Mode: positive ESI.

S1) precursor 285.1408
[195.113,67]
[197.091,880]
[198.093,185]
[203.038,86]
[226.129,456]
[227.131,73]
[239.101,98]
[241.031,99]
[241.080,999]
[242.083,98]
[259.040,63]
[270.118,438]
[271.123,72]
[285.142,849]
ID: Candidate ion formulas, none certain: C13H21N2O5+ (48% of fragment height). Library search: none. Retention time: 79 s.

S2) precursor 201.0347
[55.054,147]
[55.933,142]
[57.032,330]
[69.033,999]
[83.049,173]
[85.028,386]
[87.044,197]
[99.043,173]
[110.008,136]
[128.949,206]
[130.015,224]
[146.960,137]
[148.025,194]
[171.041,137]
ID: Tentative composition C6H10NaO6+. A better scan would help confirm this. Confidence 0.80. Retention time: 98 s.
Fragment ions: 99.043 = C5H7O2+ | 87.044 = C4H7O2+ | 85.028 = C4H5O2+ | 83.049 = C5H7O+ | 69.033 = C4H5O+ | 57.032 = C3H5O+ | 55.054 = C4H7+

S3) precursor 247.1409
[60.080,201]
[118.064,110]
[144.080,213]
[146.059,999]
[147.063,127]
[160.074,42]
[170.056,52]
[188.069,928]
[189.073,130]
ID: Likely Hypaphorine, C[N+](C)(C)C(Cc1c[nH]c2ccccc12)C(=O)O (C14H19N2O2, [M]+). Likely class: Carboxylic acids and derivatives. Confidence 0.88. Retention time: 279 s.
Fragment ions: 188.069 = C11H10NO2+ (piece *C(Cc1c[nH]c2ccccc12)C(=O)O) | 160.074 = C10H10NO+ (C4H9NO lost) | 146.059 = C9H8NO+ | 144.080 = C10H10N+ | 118.064 = C8H8N+ (piece *c1c[nH]c2ccccc12) | 60.080 = C3H10N+ protonated trimethylamine
Ranked candidates for C14H19N2O2 [M]+: Hypaphorine, C[N+](C)(C)C(Cc1c[nH]c2ccccc12)C(=O)O 88% | none of these 12%

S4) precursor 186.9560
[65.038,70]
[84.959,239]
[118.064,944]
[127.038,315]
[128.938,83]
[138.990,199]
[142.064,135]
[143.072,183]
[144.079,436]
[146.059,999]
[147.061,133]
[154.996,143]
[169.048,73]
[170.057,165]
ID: No confident formula. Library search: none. Retention time: 140 s.

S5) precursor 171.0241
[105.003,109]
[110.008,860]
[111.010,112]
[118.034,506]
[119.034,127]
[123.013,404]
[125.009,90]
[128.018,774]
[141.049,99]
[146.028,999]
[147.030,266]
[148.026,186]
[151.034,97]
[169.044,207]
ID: Losses from the precursor: HNCO to 128.018. No confident formula. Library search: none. Retention time: 89 s.

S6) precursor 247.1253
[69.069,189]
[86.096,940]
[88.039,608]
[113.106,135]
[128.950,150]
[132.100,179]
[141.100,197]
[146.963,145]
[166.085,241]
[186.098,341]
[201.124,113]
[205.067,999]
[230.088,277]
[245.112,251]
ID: Low-mass fragments fit 86.096 C5H12N+, 69.069 C5H9+. No confident formula. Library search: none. Retention time: 90 s.

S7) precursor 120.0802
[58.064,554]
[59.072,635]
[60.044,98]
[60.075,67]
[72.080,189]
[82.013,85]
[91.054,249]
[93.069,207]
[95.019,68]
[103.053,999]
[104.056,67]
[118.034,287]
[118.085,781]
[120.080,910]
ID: Ion formula C8H10N+; adduct and structure open. Retention time: 87 s.

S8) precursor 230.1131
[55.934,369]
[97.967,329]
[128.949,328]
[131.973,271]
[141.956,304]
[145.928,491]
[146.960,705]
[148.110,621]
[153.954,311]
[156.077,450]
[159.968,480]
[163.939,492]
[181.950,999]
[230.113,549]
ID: No confident formula. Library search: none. Retention time: 143 s.

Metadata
The study covers: Taonia atomaria, Dictyota dichotoma, Dictyota spiralis, Padina pavonica
MS platform: HR-LCMS q-Tof
Study design: Surface extracts (5 s methanol) and total extracts (24 h methanol) of four brown algae species were profiled by LC-MS. The design allows comparison of surface versus whole-tissue metabolomes across species.
Preparation in this study: Brown algae extracted with methanol, either a 5 s surface dip or a 24 h total extraction; analysed by HR-LC-MS on a q-ToF instrument.
Material: brown alga thallus
Title: 4 seaweed surface and total metabolome Villefranche CMAPO project
Repository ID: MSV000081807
